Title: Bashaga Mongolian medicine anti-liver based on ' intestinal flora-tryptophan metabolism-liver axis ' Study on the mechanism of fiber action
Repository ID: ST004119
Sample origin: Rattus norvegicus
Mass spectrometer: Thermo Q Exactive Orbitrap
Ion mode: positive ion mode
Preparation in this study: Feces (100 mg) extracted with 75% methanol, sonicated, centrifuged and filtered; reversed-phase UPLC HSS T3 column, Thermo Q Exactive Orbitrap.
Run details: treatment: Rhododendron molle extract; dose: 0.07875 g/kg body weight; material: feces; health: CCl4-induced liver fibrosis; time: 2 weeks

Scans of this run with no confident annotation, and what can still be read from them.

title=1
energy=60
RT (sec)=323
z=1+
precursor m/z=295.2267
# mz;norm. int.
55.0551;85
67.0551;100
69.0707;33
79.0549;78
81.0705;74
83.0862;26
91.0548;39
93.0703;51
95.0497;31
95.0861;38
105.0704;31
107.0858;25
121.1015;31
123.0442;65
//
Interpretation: C18H31O3+; most likely C18H30O3 as [M+H]+. No structure assigned.
Annotated peaks: 123.0442 = C7H7O2+ loss of C11H24O | 121.1015 = C9H13+ loss of C9H18O3 | 107.0858 = C8H11+ loss of C10H20O3 | 105.0704 = C8H9+ loss of C10H22O3 | 95.0861 = C7H11+ | 95.0497 = C6H7O+ | 93.0703 = C7H9+ | 91.0548 = C7H7+ | 83.0862 = C6H11+ | 81.0705 = C6H9+ | 79.0549 = C6H7+ | 69.0707 = C5H9+ | 67.0551 = C5H7+ | 55.0551 = C4H7+

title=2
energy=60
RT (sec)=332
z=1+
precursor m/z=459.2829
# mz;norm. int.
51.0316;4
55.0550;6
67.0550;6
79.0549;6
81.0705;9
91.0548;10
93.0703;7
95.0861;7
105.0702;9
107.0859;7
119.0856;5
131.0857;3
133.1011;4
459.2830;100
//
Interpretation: By mass alone: 131.0857 C10H11+, 119.0856 C9H11+, 107.0859 C8H11+, 105.0702 C8H9+, 95.0861 C7H11+, 93.0703 C7H9+, 91.0548 C7H7+, 81.0705 C6H9+, 79.0549 C6H7+, 67.0550 C5H7+.

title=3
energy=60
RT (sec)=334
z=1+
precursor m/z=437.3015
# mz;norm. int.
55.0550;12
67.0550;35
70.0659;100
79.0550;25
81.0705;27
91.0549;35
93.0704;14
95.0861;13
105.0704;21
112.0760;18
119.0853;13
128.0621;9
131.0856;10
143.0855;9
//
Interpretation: Ranked ion formulas (unconfirmed): C24H41N2O5+ 0.66. The first would be C24H40N2O5 as [M+H]+. Under C24H41N2O5+: peaks explained: 143.0855 C11H11+, 131.0856 C10H11+, 119.0853 C9H11+, 112.0760 C6H10NO+, 105.0704 C8H9+, 95.0861 C7H11+, 93.0704 C7H9+, 91.0549 C7H7+, 81.0705 C6H9+, 79.0550 C6H7+, 70.0659 C4H8N+, 67.0550 C5H7+, 55.0550 C4H7+.

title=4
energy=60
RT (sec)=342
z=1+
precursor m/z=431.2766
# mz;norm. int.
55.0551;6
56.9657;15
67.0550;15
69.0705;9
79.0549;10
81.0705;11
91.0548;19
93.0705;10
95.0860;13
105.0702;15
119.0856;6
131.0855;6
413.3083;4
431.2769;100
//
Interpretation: [M+Na]+ of C24H40O5; a weak lead is cholic acid, CC(CCC(=O)O)C1CCC2C3C(O)CC4CC(O)CCC4(C)C3CC(O)C12C or something close to it. Class: Steroids and steroid derivatives.
Annotated peaks: 431.2769 = precursor | 131.0855 = C10H11+ | 119.0856 = C9H11+ | 105.0702 = C8H9+ | 95.0860 = C7H11+ | 93.0705 = C7H9+ | 91.0548 = C7H7+ | 81.0705 = C6H9+ | 79.0549 = C6H7+ | 69.0705 = C5H9+ | 67.0550 = C5H7+ | 55.0551 = C4H7+
Structure candidates for C24H40O5 [M+Na]+, most likely first: cholic acid, CC(CCC(=O)O)C1CCC2C3C(O)CC4CC(O)CCC4(C)C3CC(O)C12C, p=23% | Muricholic acid, CC(CCC(=O)O)C1CCC2C3C(O)C(O)C4CC(O)CCC4(C)C3CCC12C, p=12% | avicholic acid, CC(CCC(=O)O)C1C(O)CC2C3C(O)CC4CC(O)CCC4(C)C3CCC21C, p=8% | 6a,12a-Dihydroxylithocholic acid, CC(CCC(=O)O)C1CCC2C3CC(O)C4CC(O)CCC4(C)C3CC(O)C12C, p=7% | Cygnocholic acid, CC(CCC(=O)O)C1CC(O)C2C3C(O)CC4CC(O)CCC4(C)C3CCC12C, p=6% | something else, p=44%

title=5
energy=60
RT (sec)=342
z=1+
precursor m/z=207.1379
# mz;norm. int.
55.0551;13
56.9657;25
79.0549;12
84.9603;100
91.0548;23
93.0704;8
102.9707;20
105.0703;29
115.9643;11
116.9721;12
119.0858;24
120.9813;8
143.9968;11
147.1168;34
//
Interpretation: Composition C13H19O2+; not identified further. Some main peaks are unassigned, so the spectrum may be mixed.

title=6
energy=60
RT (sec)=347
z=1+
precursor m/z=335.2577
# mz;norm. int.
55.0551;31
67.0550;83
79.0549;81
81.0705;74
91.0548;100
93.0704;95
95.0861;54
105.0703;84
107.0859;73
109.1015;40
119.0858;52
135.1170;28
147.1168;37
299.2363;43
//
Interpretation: A weak lead: MG 18:3, C21H36O4, [M+H-H2O]+.
Annotated peaks: 147.1168 = C11H15+ loss of C10H20O3 | 135.1170 = C10H15+ | 119.0858 = C9H11+ | 109.1015 = C8H13+ | 107.0859 = C8H11+ | 105.0703 = C8H9+ | 95.0861 = C7H11+ | 93.0704 = C7H9+ | 91.0548 = C7H7+ | 81.0705 = C6H9+ | 79.0549 = C6H7+ | 67.0550 = C5H7+ | 55.0551 = C4H7+

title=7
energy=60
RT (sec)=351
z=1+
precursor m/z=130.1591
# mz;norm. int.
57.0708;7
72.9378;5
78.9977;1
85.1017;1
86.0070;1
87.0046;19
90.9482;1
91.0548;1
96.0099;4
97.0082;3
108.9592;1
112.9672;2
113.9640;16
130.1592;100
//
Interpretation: Best ion formula, uncertain: C8H20N+.

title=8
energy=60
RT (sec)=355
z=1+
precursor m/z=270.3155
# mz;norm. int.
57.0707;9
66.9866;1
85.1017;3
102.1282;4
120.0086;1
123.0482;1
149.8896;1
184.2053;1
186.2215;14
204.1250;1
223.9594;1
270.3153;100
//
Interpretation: By mass alone: 102.1282 C6H16N+, 85.1017 C6H13+.

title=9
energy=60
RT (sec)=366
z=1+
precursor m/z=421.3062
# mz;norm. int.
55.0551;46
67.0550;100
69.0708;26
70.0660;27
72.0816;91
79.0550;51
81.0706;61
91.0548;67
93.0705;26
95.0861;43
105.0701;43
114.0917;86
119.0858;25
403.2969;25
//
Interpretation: C24H41N2O4+; most likely C24H40N2O4 as [M+H]+. No structure assigned.
Annotated peaks: 403.2969 = C24H39N2O3+ loss of H2O | 119.0858 = C9H11+ | 114.0917 = C6H12NO+ | 105.0701 = C8H9+ | 95.0861 = C7H11+ | 93.0705 = C7H9+ | 91.0548 = C7H7+ | 81.0706 = C6H9+ | 79.0550 = C6H7+ | 72.0816 = C4H10N+ | 70.0660 = C4H8N+ | 69.0708 = C5H9+ | 67.0550 = C5H7+ | 55.0551 = C4H7+

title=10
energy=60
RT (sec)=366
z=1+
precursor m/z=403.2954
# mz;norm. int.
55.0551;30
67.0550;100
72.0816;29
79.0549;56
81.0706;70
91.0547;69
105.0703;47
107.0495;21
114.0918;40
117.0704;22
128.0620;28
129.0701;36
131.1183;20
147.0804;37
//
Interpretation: Best ion formula, uncertain: C24H39N2O3+. Another ion of the same compound would help confirm this.
Annotated peaks: 147.0804 = C10H11O+ | 131.1183 = C6H15N2O+ | 129.0701 = C10H9+ | 128.0620 = C10H8+• | 117.0704 = C9H9+ | 114.0918 = C6H12NO+ | 107.0495 = C7H7O+ | 105.0703 = C8H9+ | 91.0547 = C7H7+ | 81.0706 = C6H9+ | 79.0549 = C6H7+ | 72.0816 = C4H10N+ | 67.0550 = C5H7+ | 55.0551 = C4H7+

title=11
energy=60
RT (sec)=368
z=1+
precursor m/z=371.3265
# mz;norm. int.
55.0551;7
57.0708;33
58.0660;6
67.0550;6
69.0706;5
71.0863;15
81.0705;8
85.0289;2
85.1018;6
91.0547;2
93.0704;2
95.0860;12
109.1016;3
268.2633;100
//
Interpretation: Composition C21H43N2O3+; not identified further.

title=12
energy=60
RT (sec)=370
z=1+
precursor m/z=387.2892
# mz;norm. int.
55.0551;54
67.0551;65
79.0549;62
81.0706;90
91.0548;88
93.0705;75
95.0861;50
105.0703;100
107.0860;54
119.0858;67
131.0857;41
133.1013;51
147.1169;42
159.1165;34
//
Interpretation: A weak lead: MG 22:5, C25H40O4, [M+H-H2O]+.
Annotated peaks: 147.1169 = C11H15+ | 133.1013 = C10H13+ | 131.0857 = C10H11+ | 119.0858 = C9H11+ | 107.0860 = C8H11+ | 105.0703 = C8H9+ | 95.0861 = C7H11+ | 93.0705 = C7H9+ | 91.0548 = C7H7+ | 81.0706 = C6H9+ | 79.0549 = C6H7+ | 67.0551 = C5H7+ | 55.0551 = C4H7+

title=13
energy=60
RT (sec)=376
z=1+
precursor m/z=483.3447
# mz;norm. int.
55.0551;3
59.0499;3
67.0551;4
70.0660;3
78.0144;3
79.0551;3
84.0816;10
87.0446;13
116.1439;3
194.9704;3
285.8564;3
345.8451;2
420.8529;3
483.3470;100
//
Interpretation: By mass alone: 116.1439 C7H18N+, 87.0446 C4H7O2+, 84.0816 C5H10N+. Ranked ion formulas (unconfirmed): C25H48N4O3P+ 0.23.

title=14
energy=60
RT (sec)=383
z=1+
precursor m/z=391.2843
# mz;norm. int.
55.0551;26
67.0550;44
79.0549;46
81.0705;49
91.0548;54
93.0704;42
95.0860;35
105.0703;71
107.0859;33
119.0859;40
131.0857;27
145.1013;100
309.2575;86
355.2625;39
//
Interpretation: C24H39O4+; most likely C24H38O4 as [M+H]+. No structure assigned. Class: Steroids and steroid derivatives.
Annotated peaks: 145.1013 = C11H13+ | 131.0857 = C10H11+ | 119.0859 = C9H11+ | 107.0859 = C8H11+ | 105.0703 = C8H9+ | 95.0860 = C7H11+ | 93.0704 = C7H9+ | 91.0548 = C7H7+ | 81.0705 = C6H9+ | 79.0549 = C6H7+ | 67.0550 = C5H7+ | 55.0551 = C4H7+
Structure candidates for C24H38O4 [M+H]+, most likely first: Apocholic acid, CC(CCC(=O)O)C1CCC2=C3CCC4CC(O)CCC4(C)C3CC(O)C21C, p=30% | 7beta-Hydroxy-12-oxo-5beta-cholan-24-oic Acid, CC(CCC(=O)O)C1CCC2C3C(O)CC4CCCCC4(C)C3CC(=O)C12C, p=9% | something else, p=61%

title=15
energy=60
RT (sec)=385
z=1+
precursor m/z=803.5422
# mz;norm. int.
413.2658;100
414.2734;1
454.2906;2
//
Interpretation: Best ion formula, uncertain: C48H76NaO8+.
